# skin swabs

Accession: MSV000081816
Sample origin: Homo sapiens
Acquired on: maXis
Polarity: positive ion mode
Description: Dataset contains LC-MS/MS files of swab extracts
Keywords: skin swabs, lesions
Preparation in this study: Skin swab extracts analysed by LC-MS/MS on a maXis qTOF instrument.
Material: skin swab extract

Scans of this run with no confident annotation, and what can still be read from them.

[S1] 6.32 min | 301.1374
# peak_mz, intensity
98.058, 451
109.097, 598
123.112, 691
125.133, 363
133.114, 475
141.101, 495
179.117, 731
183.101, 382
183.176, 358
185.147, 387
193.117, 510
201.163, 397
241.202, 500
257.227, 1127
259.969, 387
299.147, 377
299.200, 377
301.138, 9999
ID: Tentative composition C16H22NaO4+. This ion alone may not settle the call.

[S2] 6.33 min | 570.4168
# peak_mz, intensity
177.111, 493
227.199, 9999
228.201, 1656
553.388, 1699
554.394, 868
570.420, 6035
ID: [M+NH4]+ of C28H56O10; probably CCCCCCCCCCCC(=O)OCCOCCOCCOCCOCCOCCOCCOCCO or a near isomer. Likely class: Fatty Acyls.
Possible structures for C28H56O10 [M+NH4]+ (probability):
CCCCCCCCCCCC(=O)OCCOCCOCCOCCOCCOCCOCCOCCO: 72%
something else: 28%

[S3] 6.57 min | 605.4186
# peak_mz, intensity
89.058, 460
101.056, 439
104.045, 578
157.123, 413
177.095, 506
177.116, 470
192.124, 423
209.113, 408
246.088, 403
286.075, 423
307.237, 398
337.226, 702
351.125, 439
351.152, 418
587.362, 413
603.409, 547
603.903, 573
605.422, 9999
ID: Tentative composition C30H62NaO10+. This ion alone may not settle the call.

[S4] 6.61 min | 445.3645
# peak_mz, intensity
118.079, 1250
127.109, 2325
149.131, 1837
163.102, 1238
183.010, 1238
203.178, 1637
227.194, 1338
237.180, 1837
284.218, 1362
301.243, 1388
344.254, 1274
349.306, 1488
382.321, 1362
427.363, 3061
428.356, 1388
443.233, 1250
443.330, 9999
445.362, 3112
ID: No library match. Formula: undetermined.

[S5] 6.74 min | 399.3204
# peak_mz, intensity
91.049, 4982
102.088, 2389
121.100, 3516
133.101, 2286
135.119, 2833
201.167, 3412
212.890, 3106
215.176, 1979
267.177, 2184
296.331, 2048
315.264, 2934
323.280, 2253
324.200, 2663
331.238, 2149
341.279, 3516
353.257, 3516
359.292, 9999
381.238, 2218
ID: Tentative composition C27H43O2+. This scan alone may not settle the call.

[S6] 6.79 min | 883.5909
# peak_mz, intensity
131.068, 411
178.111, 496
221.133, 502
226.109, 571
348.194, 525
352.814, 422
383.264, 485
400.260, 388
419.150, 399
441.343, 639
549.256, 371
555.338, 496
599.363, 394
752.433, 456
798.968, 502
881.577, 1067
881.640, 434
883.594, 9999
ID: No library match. Formula: undetermined.

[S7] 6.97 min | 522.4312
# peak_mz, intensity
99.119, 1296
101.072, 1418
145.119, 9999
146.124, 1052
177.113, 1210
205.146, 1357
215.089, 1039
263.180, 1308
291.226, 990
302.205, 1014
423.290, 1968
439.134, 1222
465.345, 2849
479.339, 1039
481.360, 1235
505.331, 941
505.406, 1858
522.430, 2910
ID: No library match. Formula: undetermined. Losses from the precursor: NH3 to 505.406. Low-mass fragments fit 101.072 C4H9N2O+.

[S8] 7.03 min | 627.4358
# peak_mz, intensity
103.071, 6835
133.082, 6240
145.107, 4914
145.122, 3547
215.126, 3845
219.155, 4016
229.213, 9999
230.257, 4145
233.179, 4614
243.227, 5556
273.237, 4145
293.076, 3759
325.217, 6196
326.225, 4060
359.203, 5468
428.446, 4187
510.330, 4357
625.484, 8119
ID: Composition C40H60NaO4+; not identified further. This scan alone may not settle the call. Some main peaks are unassigned, so the spectrum may be mixed.

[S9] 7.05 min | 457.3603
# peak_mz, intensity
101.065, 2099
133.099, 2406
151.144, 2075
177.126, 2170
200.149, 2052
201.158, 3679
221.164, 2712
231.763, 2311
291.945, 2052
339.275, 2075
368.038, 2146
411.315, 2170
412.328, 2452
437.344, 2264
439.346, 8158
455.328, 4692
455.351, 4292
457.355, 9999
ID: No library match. Formula: undetermined. Losses from the precursor: H2O to 439.346, C2H6O to 411.315.

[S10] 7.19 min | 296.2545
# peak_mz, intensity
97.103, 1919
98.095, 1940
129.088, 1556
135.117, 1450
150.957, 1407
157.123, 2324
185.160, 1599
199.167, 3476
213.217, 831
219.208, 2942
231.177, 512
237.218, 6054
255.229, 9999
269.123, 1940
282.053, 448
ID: Tentative composition C18H34NO2+. This ion alone may not settle the call.

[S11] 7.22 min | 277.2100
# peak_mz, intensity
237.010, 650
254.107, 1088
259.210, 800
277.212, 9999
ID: Composition C16H30NaO2+; not identified further. This ion alone may not settle the call.

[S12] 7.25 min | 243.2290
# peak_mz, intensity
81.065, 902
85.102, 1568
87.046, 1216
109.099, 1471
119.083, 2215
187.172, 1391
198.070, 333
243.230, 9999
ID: Tentative composition C15H31O2+. This scan alone may not settle the call.

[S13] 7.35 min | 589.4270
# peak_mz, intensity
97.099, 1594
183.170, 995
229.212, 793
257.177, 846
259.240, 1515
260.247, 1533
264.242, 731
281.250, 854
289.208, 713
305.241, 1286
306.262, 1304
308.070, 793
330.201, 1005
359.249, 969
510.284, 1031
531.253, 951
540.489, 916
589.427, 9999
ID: Tentative composition C30H62NaO9+. This ion alone may not settle the call.

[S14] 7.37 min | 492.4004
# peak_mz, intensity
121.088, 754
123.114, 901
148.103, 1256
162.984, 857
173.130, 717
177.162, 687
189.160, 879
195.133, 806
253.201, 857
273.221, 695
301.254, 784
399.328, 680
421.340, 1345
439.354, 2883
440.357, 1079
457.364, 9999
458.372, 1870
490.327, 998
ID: Tentative composition C30H54NO4+. This scan alone may not settle the call.
Possible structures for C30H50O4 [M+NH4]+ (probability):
Bryodulcosigenin, CC(CCC(O)C(C)(C)O)C1CCC2(C)C3CC=C4C(CCC(O)C4(C)C)C3(C)C(=O)CC12C: 11%
something else: 89%

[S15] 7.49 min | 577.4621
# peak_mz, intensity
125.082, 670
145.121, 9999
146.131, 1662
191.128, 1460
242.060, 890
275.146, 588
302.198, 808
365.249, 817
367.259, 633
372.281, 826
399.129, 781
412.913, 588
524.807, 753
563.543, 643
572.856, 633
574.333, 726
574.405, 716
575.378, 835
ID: Tentative composition C32H65O8+. This ion alone may not settle the call.
